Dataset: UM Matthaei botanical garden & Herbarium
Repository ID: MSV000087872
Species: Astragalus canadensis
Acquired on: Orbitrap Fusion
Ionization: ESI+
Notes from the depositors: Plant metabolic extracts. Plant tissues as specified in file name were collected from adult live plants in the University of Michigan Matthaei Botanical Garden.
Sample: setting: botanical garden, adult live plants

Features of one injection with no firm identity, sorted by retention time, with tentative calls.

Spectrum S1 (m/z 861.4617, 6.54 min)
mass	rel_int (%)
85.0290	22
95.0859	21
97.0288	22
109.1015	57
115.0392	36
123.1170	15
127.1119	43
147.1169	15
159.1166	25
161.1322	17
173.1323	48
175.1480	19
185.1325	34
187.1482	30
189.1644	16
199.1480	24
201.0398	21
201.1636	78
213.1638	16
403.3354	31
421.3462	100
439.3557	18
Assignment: Best ion formula, uncertain: C46H69O15+.
Fragment ions: 85.0290 C4H5O2+; 95.0859 C7H11+; 97.0288 C5H5O2+; 109.1015 C8H13+; 115.0392 C5H7O3+; 127.1119 C8H15O+; 147.1169 C11H15+; 159.1166 C12H15+; 161.1322 C12H17+; 173.1323 C13H17+; 175.1480 C13H19+; 185.1325 C14H17+; 187.1482 C14H19+; 189.1644 C14H21+; 199.1480 C15H19+; 201.0398 C8H9O6+; 201.1636 C15H21+; 213.1638 C16H21+; 403.3354 C30H43+; 421.3462 C30H45O+

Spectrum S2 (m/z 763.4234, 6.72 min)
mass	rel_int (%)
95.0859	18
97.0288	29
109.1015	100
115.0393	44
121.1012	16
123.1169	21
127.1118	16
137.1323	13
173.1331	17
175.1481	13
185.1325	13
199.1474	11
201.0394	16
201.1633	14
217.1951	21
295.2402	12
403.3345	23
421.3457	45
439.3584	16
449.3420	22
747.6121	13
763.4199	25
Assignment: Best ion formula, uncertain: C41H63O13+.
Fragment ions: 95.0859 C7H11+; 97.0288 C5H5O2+; 109.1015 C8H13+; 115.0393 C5H7O3+; 121.1012 C9H13+; 127.1118 C8H15O+; 137.1323 C10H17+; 173.1331 C13H17+; 175.1481 C13H19+; 185.1325 C14H17+; 201.0394 C8H9O6+; 201.1633 C15H21+; 217.1951 C16H25+; 421.3457 C30H45O+; 439.3584 C30H47O2+; 449.3420 C31H45O2+; 763.4199 C41H63O13+ (precursor)

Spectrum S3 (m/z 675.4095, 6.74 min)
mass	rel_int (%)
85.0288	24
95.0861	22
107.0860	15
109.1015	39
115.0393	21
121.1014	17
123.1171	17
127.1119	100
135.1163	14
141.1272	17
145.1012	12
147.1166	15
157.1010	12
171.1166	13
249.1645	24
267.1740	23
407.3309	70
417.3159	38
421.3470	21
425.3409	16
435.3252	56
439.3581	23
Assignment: Best ion formula, uncertain: C38H59O10+.
Fragment ions: 85.0288 C4H5O2+; 95.0861 C7H11+; 107.0860 C8H11+; 109.1015 C8H13+; 115.0393 C5H7O3+; 121.1014 C9H13+; 127.1119 C8H15O+; 135.1163 C10H15+; 141.1272 C9H17O+; 145.1012 C11H13+; 147.1166 C11H15+; 157.1010 C12H13+; 171.1166 C13H15+; 249.1645 C19H21+; 267.1740 C19H23O+; 407.3309 C29H43O+; 417.3159 C30H41O+; 421.3470 C30H45O+; 425.3409 C29H45O2+; 435.3252 C30H43O2+; 439.3581 C30H47O2+

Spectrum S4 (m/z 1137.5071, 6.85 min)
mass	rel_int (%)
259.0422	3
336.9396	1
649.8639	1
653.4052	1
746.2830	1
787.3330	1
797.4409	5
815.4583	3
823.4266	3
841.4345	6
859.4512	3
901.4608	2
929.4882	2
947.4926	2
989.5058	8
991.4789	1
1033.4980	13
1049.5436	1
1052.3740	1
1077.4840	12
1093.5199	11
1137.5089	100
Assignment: Ion C54H82NaO24+, likely [M+Na]+ of C54H82O24; structure open. This ion alone may not settle the call.
Fragment ions: 259.0422 C8H12NaO8+; 797.4409 C34H69O20+; 841.4345 C44H66NaO14+; 989.5058 C50H78NaO18+; 1093.5199 C53H82NaO22+ (CO2 lost); 1137.5089 C54H82NaO24+ (precursor)

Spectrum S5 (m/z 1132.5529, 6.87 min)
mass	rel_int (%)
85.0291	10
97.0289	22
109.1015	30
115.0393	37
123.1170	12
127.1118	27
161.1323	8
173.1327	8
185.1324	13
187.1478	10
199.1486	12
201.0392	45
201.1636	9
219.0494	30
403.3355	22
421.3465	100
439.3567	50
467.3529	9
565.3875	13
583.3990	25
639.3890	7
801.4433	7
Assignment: Ion C54H86NO24+, likely [M+NH4]+ of C54H82O24; structure open.
Fragment ions: 85.0291 C4H5O2+; 97.0289 C5H5O2+; 109.1015 C8H13+; 115.0393 C5H7O3+; 127.1118 C8H15O+; 161.1323 C12H17+; 173.1327 C13H17+; 185.1324 C14H17+; 187.1478 C14H19+; 199.1486 C15H19+; 201.0392 C8H9O6+; 201.1636 C15H21+; 219.0494 C8H11O7+; 403.3355 C30H43+; 421.3465 C30H45O+; 439.3567 C30H47O2+; 467.3529 C31H47O3+; 639.3890 C38H55O8+; 801.4433 C44H65O13+

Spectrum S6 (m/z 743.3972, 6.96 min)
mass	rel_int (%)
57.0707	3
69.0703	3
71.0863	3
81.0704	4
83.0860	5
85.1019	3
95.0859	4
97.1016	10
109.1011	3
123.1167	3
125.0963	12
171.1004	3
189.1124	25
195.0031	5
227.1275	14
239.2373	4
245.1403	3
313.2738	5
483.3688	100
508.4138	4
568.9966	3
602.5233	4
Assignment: Tentatively the lipid PI 25:1;O2 (C34H63O15P, [M+H]+).
Fragment ions: 81.0704 C6H9+; 83.0860 C6H11+; 95.0859 C7H11+; 97.1016 C7H13+; 125.0963 C8H13O+; 189.1124 C9H17O4+; 227.1275 C12H19O4+; 239.2373 C16H31O+; 313.2738 C19H37O3+; 483.3688 C28H51O6+

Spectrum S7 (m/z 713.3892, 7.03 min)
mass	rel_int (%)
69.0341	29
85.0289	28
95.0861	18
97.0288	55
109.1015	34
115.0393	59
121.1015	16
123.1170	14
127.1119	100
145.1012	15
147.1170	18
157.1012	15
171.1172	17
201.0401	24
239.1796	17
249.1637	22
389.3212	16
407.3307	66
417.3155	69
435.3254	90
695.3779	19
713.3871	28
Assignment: Best ion formula, uncertain: C40H57O11+.
Fragment ions: 69.0341 C4H5O+; 85.0289 C4H5O2+; 95.0861 C7H11+; 97.0288 C5H5O2+; 109.1015 C8H13+; 115.0393 C5H7O3+; 121.1015 C9H13+; 127.1119 C8H15O+; 145.1012 C11H13+; 147.1170 C11H15+; 157.1012 C12H13+; 171.1172 C13H15+; 201.0401 C8H9O6+; 239.1796 C18H23+; 249.1637 C19H21+; 389.3212 C29H41+; 407.3307 C29H43O+; 417.3155 C30H41O+; 435.3254 C30H43O2+; 695.3779 C40H55O10+ (H2O lost); 713.3871 C40H57O11+ (precursor)

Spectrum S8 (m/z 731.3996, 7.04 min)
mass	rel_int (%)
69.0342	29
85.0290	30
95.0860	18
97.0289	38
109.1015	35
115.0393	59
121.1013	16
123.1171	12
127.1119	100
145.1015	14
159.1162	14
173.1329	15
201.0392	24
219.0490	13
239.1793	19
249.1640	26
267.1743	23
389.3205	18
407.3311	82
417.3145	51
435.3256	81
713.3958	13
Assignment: Best ion formula, uncertain: C40H59O12+. A better scan would help confirm this.
Fragment ions: 69.0342 C4H5O+; 85.0290 C4H5O2+; 95.0860 C7H11+; 97.0289 C5H5O2+; 109.1015 C8H13+; 115.0393 C5H7O3+; 121.1013 C9H13+; 127.1119 C8H15O+; 145.1015 C11H13+; 173.1329 C13H17+; 201.0392 C8H9O6+; 239.1793 C18H23+; 249.1640 C19H21+; 267.1743 C19H23O+; 389.3205 C29H41+; 407.3311 C29H43O+; 417.3145 C30H41O+; 435.3256 C30H43O2+

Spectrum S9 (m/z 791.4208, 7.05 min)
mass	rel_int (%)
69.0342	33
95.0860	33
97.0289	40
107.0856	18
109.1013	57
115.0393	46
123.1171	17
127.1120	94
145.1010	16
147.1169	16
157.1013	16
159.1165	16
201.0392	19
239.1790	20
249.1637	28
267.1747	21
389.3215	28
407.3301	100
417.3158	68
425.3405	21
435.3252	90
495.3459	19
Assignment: Best ion formula, uncertain: C42H63O14+.
Fragment ions: 69.0342 C4H5O+; 95.0860 C7H11+; 97.0289 C5H5O2+; 107.0856 C8H11+; 109.1013 C8H13+; 115.0393 C5H7O3+; 127.1120 C8H15O+; 145.1010 C11H13+; 147.1169 C11H15+; 157.1013 C12H13+; 159.1165 C12H15+; 201.0392 C8H9O6+; 239.1790 C18H23+; 249.1637 C19H21+; 267.1747 C19H23O+; 389.3215 C29H41+; 407.3301 C29H43O+; 417.3158 C30H41O+; 425.3405 C29H45O2+; 435.3252 C30H43O2+; 495.3459 C32H47O4+

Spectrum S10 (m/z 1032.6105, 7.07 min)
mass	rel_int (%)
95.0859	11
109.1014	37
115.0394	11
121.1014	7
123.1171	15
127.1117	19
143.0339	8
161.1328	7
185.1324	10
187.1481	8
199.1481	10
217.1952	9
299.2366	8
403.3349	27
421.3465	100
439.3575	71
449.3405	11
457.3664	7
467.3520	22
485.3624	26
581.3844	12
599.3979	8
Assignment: Best ion formula, uncertain: C52H90NO19+. This ion alone may not settle the call.
Fragment ions: 95.0859 C7H11+; 109.1014 C8H13+; 115.0394 C5H7O3+; 121.1014 C9H13+; 127.1117 C8H15O+; 143.0339 C6H7O4+; 161.1328 C12H17+; 185.1324 C14H17+; 187.1481 C14H19+; 199.1481 C15H19+; 217.1952 C16H25+; 299.2366 C21H31O+; 421.3465 C30H45O+; 439.3575 C30H47O2+; 449.3405 C31H45O2+; 467.3520 C31H47O3+; 485.3624 C31H49O4+; 599.3979 C36H55O7+

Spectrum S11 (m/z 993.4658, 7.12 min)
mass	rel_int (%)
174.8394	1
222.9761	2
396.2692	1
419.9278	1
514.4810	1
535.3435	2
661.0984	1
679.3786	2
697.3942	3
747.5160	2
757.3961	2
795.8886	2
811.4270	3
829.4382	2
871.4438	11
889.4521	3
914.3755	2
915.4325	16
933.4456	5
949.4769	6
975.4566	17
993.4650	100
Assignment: Best ion formula, uncertain: C48H74NaO20+.
Fragment ions: 679.3786 C29H59O17+; 757.3961 C45H57O10+; 871.4438 C45H68NaO15+; 933.4456 C46H70NaO18+ (C2H4O2 lost); 949.4769 C47H74NaO18+ (CO2 lost); 975.4566 C48H72NaO19+ (H2O lost); 993.4650 C48H74NaO20+ (precursor)

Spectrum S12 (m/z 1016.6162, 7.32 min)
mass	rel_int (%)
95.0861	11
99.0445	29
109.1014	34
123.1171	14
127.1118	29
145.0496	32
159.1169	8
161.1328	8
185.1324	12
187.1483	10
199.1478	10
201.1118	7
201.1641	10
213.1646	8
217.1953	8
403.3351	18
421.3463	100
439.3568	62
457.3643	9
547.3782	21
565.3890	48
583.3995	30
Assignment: Fragments with one fitting formula: 161.1328 C12H17+, 159.1169 C12H15+, 109.1014 C8H13+, 99.0445 C5H7O2+, 95.0861 C7H11+.

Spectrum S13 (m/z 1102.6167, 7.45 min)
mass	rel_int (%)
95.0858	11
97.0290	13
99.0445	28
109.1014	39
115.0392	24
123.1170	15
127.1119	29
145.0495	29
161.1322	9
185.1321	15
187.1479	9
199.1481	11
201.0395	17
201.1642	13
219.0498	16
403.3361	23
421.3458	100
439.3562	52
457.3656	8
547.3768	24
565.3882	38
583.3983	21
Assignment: Ion C55H92NO21+, likely [M+NH4]+ of C55H88O21; structure open. A better scan would help confirm this.
Fragment ions: 95.0858 C7H11+; 97.0290 C5H5O2+; 99.0445 C5H7O2+; 109.1014 C8H13+; 115.0392 C5H7O3+; 127.1119 C8H15O+; 145.0495 C6H9O4+; 161.1322 C12H17+; 185.1321 C14H17+; 187.1479 C14H19+; 199.1481 C15H19+; 201.0395 C8H9O6+; 201.1642 C15H21+; 219.0498 C8H11O7+; 403.3361 C30H43+; 421.3458 C30H45O+; 439.3562 C30H47O2+

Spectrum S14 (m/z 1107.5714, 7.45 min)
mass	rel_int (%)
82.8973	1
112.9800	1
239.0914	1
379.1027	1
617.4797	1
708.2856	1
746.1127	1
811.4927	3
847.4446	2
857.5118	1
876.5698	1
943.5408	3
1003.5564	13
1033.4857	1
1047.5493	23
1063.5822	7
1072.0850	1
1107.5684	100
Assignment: Ion C55H88NaO21+, likely [M+Na]+ of C55H88O21; structure open. This ion alone may not settle the call.
Fragment ions: 811.4927 C36H75O19+; 847.4446 C43H68NaO15+; 1047.5493 C53H84NaO19+ (C2H4O2 lost); 1063.5822 C54H88NaO19+ (CO2 lost); 1107.5684 C55H88NaO21+ (precursor)

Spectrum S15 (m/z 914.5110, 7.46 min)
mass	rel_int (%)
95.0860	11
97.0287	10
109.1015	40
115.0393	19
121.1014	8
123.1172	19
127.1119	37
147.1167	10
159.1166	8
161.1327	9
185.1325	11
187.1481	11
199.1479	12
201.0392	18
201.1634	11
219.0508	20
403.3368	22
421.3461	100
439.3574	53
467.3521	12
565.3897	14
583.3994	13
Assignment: Best ion formula, uncertain: C46H76NO17+.
Fragment ions: 95.0860 C7H11+; 97.0287 C5H5O2+; 109.1015 C8H13+; 115.0393 C5H7O3+; 121.1014 C9H13+; 127.1119 C8H15O+; 147.1167 C11H15+; 159.1166 C12H15+; 161.1327 C12H17+; 185.1325 C14H17+; 187.1481 C14H19+; 199.1479 C15H19+; 201.0392 C8H9O6+; 201.1634 C15H21+; 219.0508 C8H11O7+; 403.3368 C30H43+; 421.3461 C30H45O+; 439.3574 C30H47O2+; 467.3521 C31H47O3+; 565.3897 C36H53O5+; 583.3994 C36H55O6+

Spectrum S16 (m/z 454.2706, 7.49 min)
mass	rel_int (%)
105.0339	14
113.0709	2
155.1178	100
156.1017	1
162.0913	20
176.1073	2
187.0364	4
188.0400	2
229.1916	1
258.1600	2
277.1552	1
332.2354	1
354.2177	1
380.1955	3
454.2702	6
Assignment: Best ion formula, uncertain: C26H36N3O4+.
Chance of each structure for C26H35N3O4 [M+H]+: CC(C)(C)OC(=O)N(CCCCNC(=O)c1ccccc1)CCCNC(=O)c1ccccc1 (0.46); none of these (0.54)
Fragment ions: 105.0339 C7H5O+; 155.1178 C8H15N2O+; 162.0913 C10H12NO+; 454.2702 C26H36N3O4+ (precursor)

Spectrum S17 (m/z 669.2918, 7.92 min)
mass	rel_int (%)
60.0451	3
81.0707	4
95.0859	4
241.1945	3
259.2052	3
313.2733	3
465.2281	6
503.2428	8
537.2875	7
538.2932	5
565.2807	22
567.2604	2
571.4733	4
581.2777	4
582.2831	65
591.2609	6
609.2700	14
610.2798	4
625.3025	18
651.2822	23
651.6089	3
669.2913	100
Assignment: Best ion formula, uncertain: C37H41N4O8+.

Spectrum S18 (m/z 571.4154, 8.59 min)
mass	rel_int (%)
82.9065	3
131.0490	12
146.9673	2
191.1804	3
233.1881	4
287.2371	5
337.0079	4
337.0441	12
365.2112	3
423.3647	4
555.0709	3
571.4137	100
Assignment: Best ion formula, uncertain: C39H55O3+. This ion alone may not settle the call.
Fragment ions: 131.0490 C9H7O+; 191.1804 C14H23+; 287.2371 C20H31O+; 365.2112 C24H29O3+; 423.3647 C30H47O+; 571.4137 C39H55O3+ (precursor)
